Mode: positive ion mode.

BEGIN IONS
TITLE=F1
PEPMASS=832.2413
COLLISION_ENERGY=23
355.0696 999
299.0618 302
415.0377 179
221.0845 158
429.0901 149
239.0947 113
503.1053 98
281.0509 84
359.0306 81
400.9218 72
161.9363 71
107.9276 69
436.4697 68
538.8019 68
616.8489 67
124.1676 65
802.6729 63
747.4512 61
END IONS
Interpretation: Likely siloxane background ion. It comes off at 28.6 min.

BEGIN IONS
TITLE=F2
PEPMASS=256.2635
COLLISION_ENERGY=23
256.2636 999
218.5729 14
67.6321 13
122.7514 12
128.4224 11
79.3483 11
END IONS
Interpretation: Ion formula probably C16H34NO+. A better scan would help confirm this. It comes off at 28.6 min.

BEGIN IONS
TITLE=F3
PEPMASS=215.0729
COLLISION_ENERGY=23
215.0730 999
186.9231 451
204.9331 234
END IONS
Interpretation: Likely inorganic or metal-containing ion. A better scan would help confirm this. The spectrum may be mixed. It comes off at 28.6 min.

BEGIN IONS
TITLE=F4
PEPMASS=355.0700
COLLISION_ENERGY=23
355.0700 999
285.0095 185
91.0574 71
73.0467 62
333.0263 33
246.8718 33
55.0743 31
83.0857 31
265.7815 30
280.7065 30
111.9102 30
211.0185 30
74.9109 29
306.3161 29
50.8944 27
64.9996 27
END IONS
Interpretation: Likely siloxane background ion. A better scan would help confirm this. It comes off at 28.6 min.

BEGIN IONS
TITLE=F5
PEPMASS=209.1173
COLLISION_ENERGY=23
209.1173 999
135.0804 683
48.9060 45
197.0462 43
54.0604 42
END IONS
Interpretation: Ion C12H17O3+, likely [M+H]+ of C12H16O3; structure open. It comes off at 28.6 min.
Peak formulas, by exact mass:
  135.0804 C9H11O+
  209.1173 C12H17O3+ precursor

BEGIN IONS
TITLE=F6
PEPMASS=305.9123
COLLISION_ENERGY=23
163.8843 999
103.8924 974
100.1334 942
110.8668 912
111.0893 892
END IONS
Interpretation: Likely inorganic or metal-containing ion. It comes off at 28.7 min.

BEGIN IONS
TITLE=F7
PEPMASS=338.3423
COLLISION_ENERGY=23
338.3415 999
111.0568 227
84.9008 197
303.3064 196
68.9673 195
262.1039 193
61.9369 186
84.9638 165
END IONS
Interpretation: Ion formula C22H44NO+; adduct and structure open. A better scan would help confirm this. It comes off at 28.7 min.

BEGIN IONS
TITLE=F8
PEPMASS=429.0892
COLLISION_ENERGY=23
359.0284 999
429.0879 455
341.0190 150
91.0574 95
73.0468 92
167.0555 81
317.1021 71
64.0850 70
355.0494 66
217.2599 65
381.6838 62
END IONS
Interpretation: Likely siloxane background ion. It comes off at 28.7 min.

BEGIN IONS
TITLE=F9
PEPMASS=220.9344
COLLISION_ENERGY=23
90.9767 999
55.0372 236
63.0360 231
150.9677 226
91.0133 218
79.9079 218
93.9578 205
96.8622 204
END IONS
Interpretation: Likely inorganic or metal-containing ion. The spectrum may be mixed. It comes off at 28.7 min.

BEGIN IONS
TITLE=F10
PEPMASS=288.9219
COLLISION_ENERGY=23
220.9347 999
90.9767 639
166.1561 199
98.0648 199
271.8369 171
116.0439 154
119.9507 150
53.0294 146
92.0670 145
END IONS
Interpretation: Likely inorganic or metal-containing ion. A better scan would help confirm this. It comes off at 28.7 min.

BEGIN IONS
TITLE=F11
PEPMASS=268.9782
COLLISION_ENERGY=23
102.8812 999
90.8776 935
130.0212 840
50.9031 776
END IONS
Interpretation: Likely inorganic or metal-containing ion. It comes off at 28.7 min.

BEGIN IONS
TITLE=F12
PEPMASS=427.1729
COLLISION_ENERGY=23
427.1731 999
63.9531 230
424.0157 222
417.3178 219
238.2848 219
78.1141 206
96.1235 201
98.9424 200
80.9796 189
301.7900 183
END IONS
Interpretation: Ion formula probably C22H28NaO7+. Another ion of the same compound would help confirm this. Some main peaks are unassigned, so the spectrum may be mixed. It comes off at 28.8 min.

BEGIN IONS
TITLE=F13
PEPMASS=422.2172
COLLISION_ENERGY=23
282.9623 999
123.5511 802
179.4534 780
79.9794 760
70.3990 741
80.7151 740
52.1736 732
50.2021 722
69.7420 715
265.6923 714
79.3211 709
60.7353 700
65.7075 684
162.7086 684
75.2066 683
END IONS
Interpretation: Ion formula probably C22H32NO7+. A better scan would help confirm this. Some main peaks are unassigned, so the spectrum may be mixed. It comes off at 28.8 min.

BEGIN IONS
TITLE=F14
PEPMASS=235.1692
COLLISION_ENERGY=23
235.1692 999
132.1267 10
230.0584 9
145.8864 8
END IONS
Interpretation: Ion formula probably C15H23O2+. It comes off at 28.8 min.

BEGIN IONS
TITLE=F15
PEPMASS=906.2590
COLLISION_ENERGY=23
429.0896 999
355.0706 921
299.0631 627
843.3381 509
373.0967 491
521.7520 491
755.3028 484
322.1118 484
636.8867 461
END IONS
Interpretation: Likely siloxane background ion. A better scan would help confirm this. It comes off at 28.8 min.

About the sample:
Organism: Homo sapiens
MS platform: Thermo Orbitrap Exploris 240
Time: 72 hours post infection
Treatment: mock infection
Material: cultured fibroblast cells
Strain: HFF-hTERT fibroblasts
Run details: infection status: Uninfected; chromatography: Reversed phase; Phenomenex Kinetex C18 (100 x 2.1mm,2.6um)
Title: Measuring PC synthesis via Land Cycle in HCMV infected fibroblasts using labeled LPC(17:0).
